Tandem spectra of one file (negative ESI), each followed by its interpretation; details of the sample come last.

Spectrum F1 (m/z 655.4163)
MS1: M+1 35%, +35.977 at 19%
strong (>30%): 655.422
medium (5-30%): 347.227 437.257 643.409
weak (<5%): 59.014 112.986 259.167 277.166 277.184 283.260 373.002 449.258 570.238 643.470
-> Ion formula probably C39H59O8-. This scan alone may not settle the call. RT = 29 s

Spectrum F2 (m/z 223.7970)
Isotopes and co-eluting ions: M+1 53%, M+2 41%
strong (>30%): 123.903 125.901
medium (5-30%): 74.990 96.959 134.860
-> Reads as inorganic or metal-containing ion. RT = 29 s

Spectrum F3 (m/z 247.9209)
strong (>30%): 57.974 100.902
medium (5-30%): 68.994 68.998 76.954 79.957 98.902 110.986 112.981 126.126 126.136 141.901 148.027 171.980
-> Reads as inorganic or metal-containing ion. The spectrum may be mixed. RT = 29 s

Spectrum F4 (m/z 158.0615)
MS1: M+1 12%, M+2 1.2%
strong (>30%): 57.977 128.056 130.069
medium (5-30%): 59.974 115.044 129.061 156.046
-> Composition C10H8NO-; not identified further. This scan alone may not settle the call. Some main peaks are unassigned, so the spectrum may be mixed. RT = 30 s

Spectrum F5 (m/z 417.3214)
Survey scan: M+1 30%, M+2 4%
strong (>30%): 59.014 [C2H3O2-]
medium (5-30%): 132.995
-> Ion formula probably C23H45O6-. RT = 30 s

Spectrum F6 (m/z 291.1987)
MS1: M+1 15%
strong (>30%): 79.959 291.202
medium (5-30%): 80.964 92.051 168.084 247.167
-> Composition C15H31O3S-; not identified further. This scan alone may not settle the call. Some main peaks are unassigned, so the spectrum may be mixed. RT = 31 s

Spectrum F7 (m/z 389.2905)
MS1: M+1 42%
strong (>30%): 59.014 [C2H3O2-]
-> Ion formula probably C21H41O6-. This scan alone may not settle the call. RT = 31 s

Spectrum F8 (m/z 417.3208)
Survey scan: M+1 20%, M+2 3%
strong (>30%): 59.014 [C2H3O2-]
-> Composition C23H45O6-; not identified further. This scan alone may not settle the call. RT = 31 s

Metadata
Organism or sample type: Homo sapiens
Instrument: ABI Sciex 6600 TripleTOF
Strain: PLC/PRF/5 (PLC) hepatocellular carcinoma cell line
Genotype: wild type
Material: Cultured cells
Sample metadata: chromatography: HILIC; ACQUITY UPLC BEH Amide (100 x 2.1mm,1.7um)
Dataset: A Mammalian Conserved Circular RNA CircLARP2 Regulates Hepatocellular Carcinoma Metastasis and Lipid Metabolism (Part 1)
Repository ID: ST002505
